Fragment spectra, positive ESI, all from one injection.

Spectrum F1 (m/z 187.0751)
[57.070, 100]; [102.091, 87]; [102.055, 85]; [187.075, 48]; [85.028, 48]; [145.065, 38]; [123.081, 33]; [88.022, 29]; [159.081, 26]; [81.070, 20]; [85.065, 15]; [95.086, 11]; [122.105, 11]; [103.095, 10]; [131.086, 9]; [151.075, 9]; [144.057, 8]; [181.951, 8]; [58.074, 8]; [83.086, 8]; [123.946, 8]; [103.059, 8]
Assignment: Precursor loses CO to 159.081, C2H2O to 145.065. Fragments: 145.065 C10H9O+, 85.028 C4H5O2+. Ion formula probably C12H11O2+. Eluted at 230 s.

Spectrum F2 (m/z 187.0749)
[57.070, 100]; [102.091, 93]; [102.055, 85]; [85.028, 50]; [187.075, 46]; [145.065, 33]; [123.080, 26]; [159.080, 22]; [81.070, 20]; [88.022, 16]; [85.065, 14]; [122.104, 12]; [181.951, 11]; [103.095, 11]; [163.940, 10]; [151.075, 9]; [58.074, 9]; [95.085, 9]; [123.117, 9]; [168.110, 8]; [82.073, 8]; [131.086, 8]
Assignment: Precursor loses CO to 159.080, C2H2O to 145.065. Peaks explained: 159.080 C11H11O+, 145.065 C10H9O+, 85.028 C4H5O2+. Ion formula probably C12H11O2+. Eluted at 143 s.

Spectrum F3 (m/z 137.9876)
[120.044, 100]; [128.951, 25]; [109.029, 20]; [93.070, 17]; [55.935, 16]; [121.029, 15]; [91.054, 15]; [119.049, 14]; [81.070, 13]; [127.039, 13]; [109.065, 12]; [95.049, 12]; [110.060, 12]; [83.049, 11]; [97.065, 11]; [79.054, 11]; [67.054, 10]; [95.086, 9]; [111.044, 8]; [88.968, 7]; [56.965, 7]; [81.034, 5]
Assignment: Not annotated. Eluted at 19 s.

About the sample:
MS platform: Q Exactive
Study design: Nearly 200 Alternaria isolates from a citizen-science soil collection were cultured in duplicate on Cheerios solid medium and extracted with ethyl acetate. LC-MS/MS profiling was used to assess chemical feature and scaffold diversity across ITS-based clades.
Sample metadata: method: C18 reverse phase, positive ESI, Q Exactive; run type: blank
Dataset: Chemical and Genetic Fungal Diversity
Tags: LCMS, ALTERNARIA
Repository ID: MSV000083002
